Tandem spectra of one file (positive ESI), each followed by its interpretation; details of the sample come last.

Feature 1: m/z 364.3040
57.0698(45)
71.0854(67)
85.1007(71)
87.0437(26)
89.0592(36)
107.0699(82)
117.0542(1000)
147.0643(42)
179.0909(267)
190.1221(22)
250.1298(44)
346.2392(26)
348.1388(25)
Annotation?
[M+NH4]+ of C19H38O5; a weak lead is methyl 2-[2-(2-dodecoxyethoxy)ethoxy]acetate, CCCCCCCCCCCCOCCOCCOCC(=O)OC or something close to it. RT 1207 s.
Assigned peaks: 57.0698 C4H9+; 71.0854 C5H11+; 85.1007 C6H13+; 107.0699 C4H11O3+; 117.0542 C5H9O3+; 147.0643 C6H11O4+; 179.0909 C7H15O5+
Structure candidates for C19H38O5 [M+NH4]+, most likely first: methyl 2-[2-(2-dodecoxyethoxy)ethoxy]acetate, CCCCCCCCCCCCOCCOCCOCC(=O)OC 0.53; none of these 0.47

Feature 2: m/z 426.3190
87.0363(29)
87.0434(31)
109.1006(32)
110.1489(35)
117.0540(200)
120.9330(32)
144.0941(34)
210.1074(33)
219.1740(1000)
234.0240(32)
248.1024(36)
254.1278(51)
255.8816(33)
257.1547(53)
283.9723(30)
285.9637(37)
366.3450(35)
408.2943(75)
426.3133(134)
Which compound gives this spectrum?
Composition C24H44NO5+; not identified further. A better scan would help confirm this. RT 1211 s.
Assigned peaks: 117.0540 C5H9O3+; 219.1740 C15H23O+

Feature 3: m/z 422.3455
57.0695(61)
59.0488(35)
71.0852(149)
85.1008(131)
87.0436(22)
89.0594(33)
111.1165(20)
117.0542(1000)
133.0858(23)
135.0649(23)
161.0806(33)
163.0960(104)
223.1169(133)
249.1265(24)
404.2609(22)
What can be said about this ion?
[M+NH4]+ of C22H44O6; a weak lead is methyl 2-[2-[2-(2-tridecoxyethoxy)ethoxy]ethoxy]acetate, CCCCCCCCCCCCCOCCOCCOCCOCC(=O)OC or something close to it. RT 1224 s.
Assigned peaks: 57.0695 C4H9+; 71.0852 C5H11+; 85.1008 C6H13+; 117.0542 C5H9O3+; 163.0960 C7H15O4+; 223.1169 C9H19O6+
Structure candidates for C22H44O6 [M+NH4]+, most likely first: methyl 2-[2-[2-(2-tridecoxyethoxy)ethoxy]ethoxy]acetate, CCCCCCCCCCCCCOCCOCCOCCOCC(=O)OC 0.61; none of these 0.39

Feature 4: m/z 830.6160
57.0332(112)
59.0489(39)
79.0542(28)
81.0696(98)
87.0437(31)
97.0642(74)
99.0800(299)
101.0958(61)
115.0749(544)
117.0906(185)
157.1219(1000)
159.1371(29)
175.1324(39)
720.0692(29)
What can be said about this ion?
Best ion formula, uncertain: C42H88NO14+. RT 1210 s.
Assigned peaks: 57.0332 C3H5O+; 81.0696 C6H9+; 97.0642 C6H9O+; 99.0800 C6H11O+; 101.0958 C6H13O+; 115.0749 C6H11O2+; 117.0906 C6H13O2+; 157.1219 C9H17O2+
Structure candidates for C42H84O14 [M+NH4]+, most likely first: C=CCOCC(C)OCC(C)OCC(C)OCC(C)OCC(C)OCC(C)OCC(C)OCC(C)OCC(C)OCC(C)OCC(C)OCC(C)OCC(C)O (in silico) 0.15; none of these 0.85

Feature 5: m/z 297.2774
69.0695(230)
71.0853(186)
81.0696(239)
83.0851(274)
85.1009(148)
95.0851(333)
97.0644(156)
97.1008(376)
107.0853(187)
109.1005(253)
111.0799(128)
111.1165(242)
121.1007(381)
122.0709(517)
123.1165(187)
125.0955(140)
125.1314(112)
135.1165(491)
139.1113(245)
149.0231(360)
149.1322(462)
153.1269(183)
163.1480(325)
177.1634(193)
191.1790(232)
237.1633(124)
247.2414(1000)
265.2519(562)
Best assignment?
Tentatively the lipid FA 18:1 methyl ester (C19H36O2, [M+H]+). RT 1234 s.
Assigned peaks: 69.0695 C5H9+; 71.0853 C5H11+; 81.0696 C6H9+; 83.0851 C6H11+; 85.1009 C6H13+; 95.0851 C7H11+; 97.0644 C6H9O+; 97.1008 C7H13+; 107.0853 C8H11+; 109.1005 C8H13+; 111.0799 C7H11O+; 111.1165 C8H15+; 121.1007 C9H13+; 123.1165 C9H15+; 125.0955 C8H13O+; 125.1314 C9H17+; 135.1165 C10H15+; 139.1113 C9H15O+; 149.1322 C11H17+; 153.1269 C10H17O+; 163.1480 C12H19+; 247.2414 C18H31+; 265.2519 C18H33O+

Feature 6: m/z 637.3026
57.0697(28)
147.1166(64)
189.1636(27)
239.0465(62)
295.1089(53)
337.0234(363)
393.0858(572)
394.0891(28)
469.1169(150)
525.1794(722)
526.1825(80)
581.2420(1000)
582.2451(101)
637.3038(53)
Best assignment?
Best ion formula, uncertain: C33H51O8P2+. RT 1237 s.
Assigned peaks: 147.1166 C11H15+; 239.0465 C11H12O4P+; 295.1089 C15H20O4P+; 337.0234 C11H15O8P2+; 393.0858 C15H23O8P2+; 469.1169 C21H27O8P2+; 525.1794 C25H35O8P2+; 581.2420 C29H43O8P2+; 637.3038 C33H51O8P2+ (precursor)
Structure candidates for C33H50O8P2 [M+H]+, most likely first: CC(C)(C)c1ccc(OP2(=O)OCC3(CO2)COP(=O)(Oc2ccc(C(C)(C)C)cc2C(C)(C)C)OC3)c(C(C)(C)C)c1 0.47; none of these 0.53

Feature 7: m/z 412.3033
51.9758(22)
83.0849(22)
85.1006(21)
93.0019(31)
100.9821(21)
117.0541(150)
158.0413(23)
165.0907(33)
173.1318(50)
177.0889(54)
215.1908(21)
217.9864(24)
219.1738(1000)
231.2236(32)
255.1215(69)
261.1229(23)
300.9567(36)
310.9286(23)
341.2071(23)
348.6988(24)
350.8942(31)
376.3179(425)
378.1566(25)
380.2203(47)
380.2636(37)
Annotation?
Best ion formula, uncertain: C23H42NO5+. A better scan would help confirm this. RT 1212 s.
Assigned peaks: 117.0541 C5H9O3+; 173.1318 C13H17+; 219.1738 C15H23O+; 255.1215 C13H19O5+

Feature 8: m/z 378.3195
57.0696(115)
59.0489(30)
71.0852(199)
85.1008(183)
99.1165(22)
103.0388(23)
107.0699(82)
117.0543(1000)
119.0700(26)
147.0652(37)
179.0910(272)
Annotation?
[M+NH4]+ of C20H40O5; a weak lead is methyl 2-[2-(2-tridecoxyethoxy)ethoxy]acetate, CCCCCCCCCCCCCOCCOCCOCC(=O)OC or something close to it. RT 1226 s.
Assigned peaks: 57.0696 C4H9+; 71.0852 C5H11+; 85.1008 C6H13+; 107.0699 C4H11O3+; 117.0543 C5H9O3+; 179.0910 C7H15O5+
Structure candidates for C20H40O5 [M+NH4]+, most likely first: methyl 2-[2-(2-tridecoxyethoxy)ethoxy]acetate, CCCCCCCCCCCCCOCCOCCOCC(=O)OC 0.53; none of these 0.47

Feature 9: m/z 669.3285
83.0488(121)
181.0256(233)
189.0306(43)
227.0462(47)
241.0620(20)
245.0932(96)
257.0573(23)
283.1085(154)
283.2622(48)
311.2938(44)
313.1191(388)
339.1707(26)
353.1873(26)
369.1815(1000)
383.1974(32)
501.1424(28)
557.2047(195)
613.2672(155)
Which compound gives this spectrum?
Best ion formula, uncertain: C34H55O9P2+. The call may need more than this one scan. RT 1234 s.
Assigned peaks: 83.0488 C5H7O+; 181.0256 C5H10O5P+; 189.0306 C7H10O4P+; 227.0462 C10H12O4P+; 245.0932 C11H18O4P+; 283.1085 C14H20O4P+; 283.2622 C18H35O2+; 311.2938 C20H39O2+; 313.1191 C15H22O5P+; 369.1815 C19H30O5P+; 557.2047 C26H39O9P2+; 613.2672 C30H47O9P2+
Structure candidates for C34H54O9P2 [M+H]+, most likely first: COP(=O)(OCC1(CO)COP(=O)(Oc2ccc(C(C)(C)C)cc2C(C)(C)C)OC1)Oc1ccc(C(C)(C)C)cc1C(C)(C)C (in silico) 0.12; none of these 0.88

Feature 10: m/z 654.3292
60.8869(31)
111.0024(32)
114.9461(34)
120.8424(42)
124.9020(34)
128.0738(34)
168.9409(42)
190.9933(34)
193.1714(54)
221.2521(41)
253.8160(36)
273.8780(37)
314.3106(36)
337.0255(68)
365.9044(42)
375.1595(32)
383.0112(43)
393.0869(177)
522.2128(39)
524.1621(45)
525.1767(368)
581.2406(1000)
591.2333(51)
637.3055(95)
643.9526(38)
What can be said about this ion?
Best ion formula, uncertain: C33H54NO8P2+. RT 1237 s.
Assigned peaks: 337.0255 C18H10O5P+; 393.0869 C18H21NO5P2+•; 525.1767 C25H35O8P2+; 581.2406 C29H43O8P2+; 637.3055 C33H51O8P2+
Structure candidates for C33H50O8P2 [M+NH4]+, most likely first: CC(C)(C)c1ccc(OP2(=O)OCC3(CO2)COP(=O)(Oc2ccc(C(C)(C)C)cc2C(C)(C)C)OC3)c(C(C)(C)C)c1 0.33; none of these 0.67

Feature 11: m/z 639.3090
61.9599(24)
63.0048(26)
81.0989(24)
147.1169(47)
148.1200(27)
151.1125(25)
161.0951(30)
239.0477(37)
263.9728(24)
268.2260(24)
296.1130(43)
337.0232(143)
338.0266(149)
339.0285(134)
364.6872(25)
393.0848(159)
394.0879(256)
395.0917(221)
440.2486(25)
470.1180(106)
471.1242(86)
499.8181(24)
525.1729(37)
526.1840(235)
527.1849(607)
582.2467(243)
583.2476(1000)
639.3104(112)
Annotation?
Best ion formula, uncertain: C33H51O8P2+. The selected precursor is its M+2 isotope peak. RT 1239 s.

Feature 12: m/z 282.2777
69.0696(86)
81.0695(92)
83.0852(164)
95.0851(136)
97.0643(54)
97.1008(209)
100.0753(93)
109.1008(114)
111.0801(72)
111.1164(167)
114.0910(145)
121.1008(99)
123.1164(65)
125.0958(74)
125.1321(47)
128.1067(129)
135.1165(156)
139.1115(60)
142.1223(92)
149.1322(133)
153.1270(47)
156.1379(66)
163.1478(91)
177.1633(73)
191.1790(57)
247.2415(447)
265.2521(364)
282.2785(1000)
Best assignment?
Tentatively the lipid FA 18:1 amide (C18H35NO, [M+H]+). RT 1218 s.
Assigned peaks: 69.0696 C5H9+; 81.0695 C6H9+; 83.0852 C6H11+; 95.0851 C7H11+; 97.0643 C6H9O+; 97.1008 C7H13+; 100.0753 C5H10NO+; 109.1008 C8H13+; 111.0801 C7H11O+; 111.1164 C8H15+; 114.0910 C6H12NO+; 121.1008 C9H13+; 123.1164 C9H15+; 125.0958 C8H13O+; 125.1321 C9H17+; 128.1067 C7H14NO+; 135.1165 C10H15+; 139.1115 C9H15O+; 142.1223 C8H16NO+; 149.1322 C11H17+; 153.1270 C10H17O+; 156.1379 C9H18NO+; 247.2415 C18H31+; 265.2521 C18H33O+; 282.2785 C18H36NO+ (precursor)

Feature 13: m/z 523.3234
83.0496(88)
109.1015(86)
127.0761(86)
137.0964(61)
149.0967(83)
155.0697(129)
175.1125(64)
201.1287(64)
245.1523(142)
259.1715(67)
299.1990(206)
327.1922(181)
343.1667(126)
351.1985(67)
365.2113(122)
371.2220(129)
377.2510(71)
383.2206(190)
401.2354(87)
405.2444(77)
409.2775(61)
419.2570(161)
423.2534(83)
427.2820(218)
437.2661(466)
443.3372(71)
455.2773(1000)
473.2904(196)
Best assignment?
C29H47O8+; most likely C29H46O8 as [M+H]+. No structure assigned. RT 1222 s.
Assigned peaks: 83.0496 C5H7O+; 109.1015 C8H13+; 137.0964 C9H13O+; 155.0697 C8H11O3+; 245.1523 C16H21O2+; 299.1990 C20H27O2+; 377.2510 C19H37O7+; 409.2775 C20H41O8+; 419.2570 C28H35O3+; 427.2820 C27H39O4+; 437.2661 C28H37O4+; 455.2773 C28H39O5+

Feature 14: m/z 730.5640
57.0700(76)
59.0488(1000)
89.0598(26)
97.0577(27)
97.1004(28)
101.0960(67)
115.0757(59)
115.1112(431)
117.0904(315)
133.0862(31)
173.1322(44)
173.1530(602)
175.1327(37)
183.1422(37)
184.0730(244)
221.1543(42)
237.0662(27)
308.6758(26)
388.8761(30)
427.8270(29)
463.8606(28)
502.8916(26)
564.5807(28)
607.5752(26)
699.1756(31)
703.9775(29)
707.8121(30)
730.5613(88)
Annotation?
C37H80NO12+; most likely C37H76O12 as [M+NH4]+. No structure assigned. Likely class: Organooxygen compounds. RT 1219 s.
Assigned peaks: 57.0700 C4H9+; 59.0488 C3H7O+; 101.0960 C6H13O+; 115.0757 C6H11O2+; 115.1112 C7H15O+; 117.0904 C6H13O2+; 173.1322 C13H17+; 173.1530 C10H21O2+; 184.0730 C9H12O4+•; 730.5613 C37H80NO12+ (precursor)
Structure candidates for C37H76O12 [M+NH4]+, most likely first: CCCCOCC(C)OCC(C)OCC(C)OCC(C)OCC(C)OCC(C)OCC(C)OCC(C)OCC(C)OCC(C)OCC(C)O 0.35; CCCCOC(C)COC(C)COC(C)COC(C)COC(C)COC(C)COC(C)COC(C)COC(C)COC(C)COC(C)CO 0.20; CCCCOCCCOCCCOCCCOCCCOCCCOCCCOCCCOCCCOCCCOCCCOCCCO 0.03; none of these 0.42

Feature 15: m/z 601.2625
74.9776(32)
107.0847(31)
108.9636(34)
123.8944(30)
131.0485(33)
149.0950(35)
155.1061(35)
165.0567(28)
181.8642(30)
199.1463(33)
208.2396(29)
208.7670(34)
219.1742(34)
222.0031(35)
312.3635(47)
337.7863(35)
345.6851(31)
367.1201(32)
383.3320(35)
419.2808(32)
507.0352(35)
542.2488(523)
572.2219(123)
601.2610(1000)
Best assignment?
Small ions: 155.1061 C9H15O2+, 107.0847 C8H11+. RT 1243 s.

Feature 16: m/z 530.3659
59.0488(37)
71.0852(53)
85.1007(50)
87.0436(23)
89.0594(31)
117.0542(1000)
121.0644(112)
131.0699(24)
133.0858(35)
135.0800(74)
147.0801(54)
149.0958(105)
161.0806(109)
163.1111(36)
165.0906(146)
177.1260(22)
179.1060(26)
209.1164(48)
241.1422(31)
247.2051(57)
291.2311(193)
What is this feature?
[M+NH4]+ of C28H48O8; a weak lead is CCCCCCCCCc1ccc(OCCOCCOCCOCCOCCOCC(=O)OC)cc1 or something close to it. RT 1208 s.
Assigned peaks: 71.0852 C5H11+; 85.1007 C6H13+; 117.0542 C5H9O3+; 121.0644 C8H9O+; 135.0800 C9H11O+; 147.0801 C10H11O+; 149.0958 C10H13O+; 161.0806 C7H13O4+; 165.0906 C10H13O2+; 209.1164 C12H17O3+; 247.2051 C17H27O+; 291.2311 C19H31O2+
Structure candidates for C28H48O8 [M+NH4]+, most likely first: CCCCCCCCCc1ccc(OCCOCCOCCOCCOCCOCC(=O)OC)cc1 0.27; CCCCCCC(C)(C)c1ccc(OCCOCCOCCOCCOCCOCC(=O)OC)cc1 (in silico) 0.09; none of these 0.64

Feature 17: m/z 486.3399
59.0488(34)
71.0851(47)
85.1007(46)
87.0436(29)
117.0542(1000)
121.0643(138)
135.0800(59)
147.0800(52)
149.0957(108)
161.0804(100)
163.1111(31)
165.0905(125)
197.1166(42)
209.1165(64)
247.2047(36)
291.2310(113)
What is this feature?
[M+NH4]+ of C26H44O7; a weak lead is CCCCCCCCCc1ccc(OCCOCCOCCOCCOCC(=O)OC)cc1 or something close to it. RT 1212 s.
Assigned peaks: 71.0851 C5H11+; 85.1007 C6H13+; 117.0542 C5H9O3+; 121.0643 C8H9O+; 135.0800 C9H11O+; 147.0800 C10H11O+; 149.0957 C10H13O+; 161.0804 C7H13O4+; 165.0905 C10H13O2+; 197.1166 C11H17O3+; 209.1165 C12H17O3+; 291.2310 C19H31O2+
Structure candidates for C26H44O7 [M+NH4]+, most likely first: CCCCCCCCCc1ccc(OCCOCCOCCOCCOCC(=O)OC)cc1 0.27; none of these 0.73

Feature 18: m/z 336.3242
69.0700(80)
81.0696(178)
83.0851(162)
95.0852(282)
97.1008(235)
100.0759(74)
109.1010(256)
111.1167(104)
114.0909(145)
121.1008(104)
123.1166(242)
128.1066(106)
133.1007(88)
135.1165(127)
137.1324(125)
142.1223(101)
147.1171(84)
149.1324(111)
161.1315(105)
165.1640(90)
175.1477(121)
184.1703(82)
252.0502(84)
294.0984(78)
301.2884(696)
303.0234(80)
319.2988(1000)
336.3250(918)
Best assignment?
Tentatively the lipid FA 22:2 amide (C22H41NO, [M+H]+). RT 1222 s.
Assigned peaks: 69.0700 C5H9+; 81.0696 C6H9+; 83.0851 C6H11+; 95.0852 C7H11+; 97.1008 C7H13+; 100.0759 C5H10NO+; 109.1010 C8H13+; 111.1167 C8H15+; 114.0909 C6H12NO+; 121.1008 C9H13+; 123.1166 C9H15+; 128.1066 C7H14NO+; 133.1007 C10H13+; 135.1165 C10H15+; 137.1324 C10H17+; 142.1223 C8H16NO+; 147.1171 C11H15+; 149.1324 C11H17+; 161.1315 C12H17+; 165.1640 C12H21+; 175.1477 C13H19+; 301.2884 C22H37+; 319.2988 C22H39O+; 336.3250 C22H42NO+ (precursor)

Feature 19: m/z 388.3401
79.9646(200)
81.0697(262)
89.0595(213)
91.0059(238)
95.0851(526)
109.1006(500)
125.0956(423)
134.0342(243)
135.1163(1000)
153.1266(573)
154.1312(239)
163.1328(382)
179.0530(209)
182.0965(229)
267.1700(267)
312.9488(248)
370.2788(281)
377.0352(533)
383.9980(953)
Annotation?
Best ion formula, uncertain: C22H46NO4+. RT 1209 s.
Assigned peaks: 81.0697 C6H9+; 95.0851 C7H11+; 109.1006 C8H13+; 125.0956 C8H13O+; 135.1163 C10H15+; 153.1266 C10H17O+; 163.1328 C8H19O3+
Structure candidates for C22H42O4 [M+NH4]+, most likely first: 2-hydroxy myristic acid-C8:0, CCCCCCCCCCCC(CC(=O)O)OC(=O)CCCCCCC 0.05; 3-acetyloxyicosanoic acid, CCCCCCCCCCCCCCCCCC(CC(=O)O)OC(C)=O 0.05; 10-dodecanoyloxydecanoic acid, CCCCCCCCCCCC(=O)OCCCCCCCCCC(=O)O 0.04; none of these 0.86

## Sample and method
Source given for the study: environmental samples
Instrument: LTQ Orbitrap Elite
Preparation in this study: 1 L bulk water filtered (0.2 um), dissolved organic matter extracted by solid phase extraction on PPL (200 mg); LTQ Orbitrap Elite LC-MS.
Study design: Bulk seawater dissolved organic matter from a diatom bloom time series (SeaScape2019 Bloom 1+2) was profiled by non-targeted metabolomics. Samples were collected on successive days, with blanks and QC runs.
Extract: solid phase extraction, PPL 200 mg
Material: bulk seawater dissolved organic matter
Data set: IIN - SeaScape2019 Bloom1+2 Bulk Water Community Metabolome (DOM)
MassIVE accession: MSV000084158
